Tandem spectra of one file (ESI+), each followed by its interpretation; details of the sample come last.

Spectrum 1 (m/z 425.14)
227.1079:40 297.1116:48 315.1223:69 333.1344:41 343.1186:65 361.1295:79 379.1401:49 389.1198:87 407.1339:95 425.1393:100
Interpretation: Probably not a sample metabolite as such: calcium adduct ion, CaC15H31NO8S+. (p = 0.70). Elutes at 233 s.

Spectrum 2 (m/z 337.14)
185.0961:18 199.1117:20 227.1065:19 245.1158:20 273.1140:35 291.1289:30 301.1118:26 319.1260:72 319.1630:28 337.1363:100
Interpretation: No annotation. Elutes at 208 s.

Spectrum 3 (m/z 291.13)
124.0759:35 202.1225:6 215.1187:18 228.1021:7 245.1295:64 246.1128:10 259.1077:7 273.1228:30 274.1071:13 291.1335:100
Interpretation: Fragments with one fitting formula: 124.0759 C7H10NO+. Elutes at 233 s.

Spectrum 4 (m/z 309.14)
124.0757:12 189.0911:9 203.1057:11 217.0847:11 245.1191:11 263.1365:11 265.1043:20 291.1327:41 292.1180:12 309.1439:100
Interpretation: Probably not a sample metabolite as such: calcium adduct ion, CaC10H27N3O3S+. (p = 0.53). Elutes at 204 s.

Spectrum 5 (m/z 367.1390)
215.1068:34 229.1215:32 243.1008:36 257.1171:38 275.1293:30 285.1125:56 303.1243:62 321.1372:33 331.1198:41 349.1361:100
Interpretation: Not annotated. Elutes at 212 s.

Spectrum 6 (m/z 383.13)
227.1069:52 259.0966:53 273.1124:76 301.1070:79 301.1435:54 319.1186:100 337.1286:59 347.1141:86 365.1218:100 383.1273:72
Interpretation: Probably not a sample metabolite as such: calcium adduct ion, CaC18H28O4Cl+. (p = 0.62). Elutes at 235 s.

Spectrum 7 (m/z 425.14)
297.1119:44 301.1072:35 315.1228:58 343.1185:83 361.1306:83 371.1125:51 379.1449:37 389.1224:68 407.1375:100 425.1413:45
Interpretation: Probably not a sample metabolite as such: calcium adduct ion, CaC15H31NO8S+. (p = 0.70). Elutes at 205 s.

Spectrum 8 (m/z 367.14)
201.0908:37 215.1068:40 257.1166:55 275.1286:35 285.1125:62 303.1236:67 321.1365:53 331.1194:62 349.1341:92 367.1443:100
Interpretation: No confident match or formula. Elutes at 218 s.

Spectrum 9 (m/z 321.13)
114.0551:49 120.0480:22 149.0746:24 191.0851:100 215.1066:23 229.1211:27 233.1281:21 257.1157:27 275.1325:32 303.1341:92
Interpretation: Fragments with one fitting formula: 114.0551 C5H8NO2+. Elutes at 224 s.

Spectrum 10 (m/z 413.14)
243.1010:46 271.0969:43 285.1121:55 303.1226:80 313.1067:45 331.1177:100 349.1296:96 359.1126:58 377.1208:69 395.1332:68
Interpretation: Probably not a sample metabolite as such: calcium adduct ion, CaC14H31NO8S+. A better scan would help confirm this. (p = 0.84). Elutes at 232 s.

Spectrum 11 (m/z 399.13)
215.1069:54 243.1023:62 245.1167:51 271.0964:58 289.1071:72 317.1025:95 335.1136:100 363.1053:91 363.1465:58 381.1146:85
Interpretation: Probably not a sample metabolite as such: calcium adduct ion, CaC15H28O8Na+. (p = 0.84). Elutes at 210 s.

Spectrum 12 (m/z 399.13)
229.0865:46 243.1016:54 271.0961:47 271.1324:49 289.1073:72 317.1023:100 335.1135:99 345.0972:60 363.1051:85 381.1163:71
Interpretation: Probably not a sample metabolite as such: calcium adduct ion, CaC15H28O8Na+. (p = 0.84). Elutes at 203 s.

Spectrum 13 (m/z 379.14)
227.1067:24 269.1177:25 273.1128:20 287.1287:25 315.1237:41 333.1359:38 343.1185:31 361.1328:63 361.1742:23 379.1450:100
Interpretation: Unknown. Elutes at 215 s.

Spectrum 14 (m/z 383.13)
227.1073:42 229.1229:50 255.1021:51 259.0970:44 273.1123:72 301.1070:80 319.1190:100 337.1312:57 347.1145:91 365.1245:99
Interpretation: Probably not a sample metabolite as such: calcium adduct ion, CaC18H28O4Cl+. (p = 0.62). Elutes at 220 s.

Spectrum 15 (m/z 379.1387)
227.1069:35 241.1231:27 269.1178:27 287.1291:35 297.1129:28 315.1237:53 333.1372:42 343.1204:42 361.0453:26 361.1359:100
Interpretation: No annotation. Elutes at 208 s.

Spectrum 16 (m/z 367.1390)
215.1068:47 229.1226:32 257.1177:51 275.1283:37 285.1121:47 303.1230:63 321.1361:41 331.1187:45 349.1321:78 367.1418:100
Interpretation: No confident match or formula. Elutes at 224 s.

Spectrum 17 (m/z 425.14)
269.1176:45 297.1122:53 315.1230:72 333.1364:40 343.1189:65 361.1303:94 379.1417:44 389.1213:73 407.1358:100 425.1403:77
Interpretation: Probably not a sample metabolite as such: calcium adduct ion, CaC15H31NO8S+. (p = 0.70). Elutes at 221 s.

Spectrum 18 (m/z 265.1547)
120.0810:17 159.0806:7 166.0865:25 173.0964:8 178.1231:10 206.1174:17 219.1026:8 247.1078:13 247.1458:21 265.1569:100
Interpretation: Fragments with one fitting formula: 166.0865 C9H12NO2+, 120.0810 C8H10N+. Elutes at 199 s.

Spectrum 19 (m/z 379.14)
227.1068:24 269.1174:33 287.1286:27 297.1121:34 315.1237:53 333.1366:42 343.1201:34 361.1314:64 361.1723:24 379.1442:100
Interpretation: Not annotated. Elutes at 221 s.

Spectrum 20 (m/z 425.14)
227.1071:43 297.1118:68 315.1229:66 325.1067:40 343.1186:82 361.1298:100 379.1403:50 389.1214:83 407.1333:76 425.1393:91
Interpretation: Probably not a sample metabolite as such: calcium adduct ion, CaC15H31NO8S+. A better scan would help confirm this. (p = 0.69). Elutes at 227 s.

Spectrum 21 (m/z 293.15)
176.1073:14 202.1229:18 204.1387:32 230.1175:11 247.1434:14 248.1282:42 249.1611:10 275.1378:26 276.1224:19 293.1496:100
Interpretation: Unassigned. Elutes at 225 s.

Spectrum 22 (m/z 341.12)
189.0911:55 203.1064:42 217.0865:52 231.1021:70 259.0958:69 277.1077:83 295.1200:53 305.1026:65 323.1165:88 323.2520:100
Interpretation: Probably not a sample metabolite as such: calcium adduct ion, CaC14H25N2O3S+. (p = 0.52). Elutes at 217 s.

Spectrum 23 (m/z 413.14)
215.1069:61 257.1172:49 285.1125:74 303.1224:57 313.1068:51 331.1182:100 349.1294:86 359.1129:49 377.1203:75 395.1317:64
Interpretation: Probably not a sample metabolite as such: calcium adduct ion, CaC14H31NO8S+. A better scan would help confirm this. (p = 0.84). Elutes at 226 s.

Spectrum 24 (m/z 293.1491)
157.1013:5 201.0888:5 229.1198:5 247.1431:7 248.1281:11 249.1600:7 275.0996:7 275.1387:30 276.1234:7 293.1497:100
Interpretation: No annotation. Elutes at 207 s.

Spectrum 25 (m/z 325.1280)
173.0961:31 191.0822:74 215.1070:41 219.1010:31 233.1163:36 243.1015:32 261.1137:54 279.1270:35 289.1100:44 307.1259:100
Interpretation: No confident match or formula. Elutes at 222 s.

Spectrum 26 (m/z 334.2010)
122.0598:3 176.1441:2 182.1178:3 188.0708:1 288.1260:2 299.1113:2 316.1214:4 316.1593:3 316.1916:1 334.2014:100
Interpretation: Fragments with one fitting formula: 122.0598 C7H8NO+. Elutes at 204 s.

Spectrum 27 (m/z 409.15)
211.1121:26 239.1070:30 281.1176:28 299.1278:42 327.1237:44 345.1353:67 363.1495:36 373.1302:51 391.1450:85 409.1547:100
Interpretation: Unknown. Elutes at 220 s.

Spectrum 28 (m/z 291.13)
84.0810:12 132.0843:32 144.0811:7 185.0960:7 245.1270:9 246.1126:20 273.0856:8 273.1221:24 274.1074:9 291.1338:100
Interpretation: Fragments with one fitting formula: 84.0810 C5H10N+. Elutes at 211 s.

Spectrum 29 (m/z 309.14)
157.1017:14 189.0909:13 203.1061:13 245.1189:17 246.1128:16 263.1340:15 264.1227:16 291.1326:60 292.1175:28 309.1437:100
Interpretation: Probably not a sample metabolite as such: calcium adduct ion, CaC10H27N3O3S+. (p = 0.53). Elutes at 210 s.

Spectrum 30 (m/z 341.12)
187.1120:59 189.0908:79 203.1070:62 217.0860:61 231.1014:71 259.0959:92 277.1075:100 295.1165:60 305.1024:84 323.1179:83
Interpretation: Probably not a sample metabolite as such: calcium adduct ion, CaC14H25N2O3S+. (p = 0.59). Elutes at 209 s.

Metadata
Source given for the study: environmental samples
Instrument: Q Exactive
Extract: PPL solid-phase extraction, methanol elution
Material: seawater dissolved organic matter
Method: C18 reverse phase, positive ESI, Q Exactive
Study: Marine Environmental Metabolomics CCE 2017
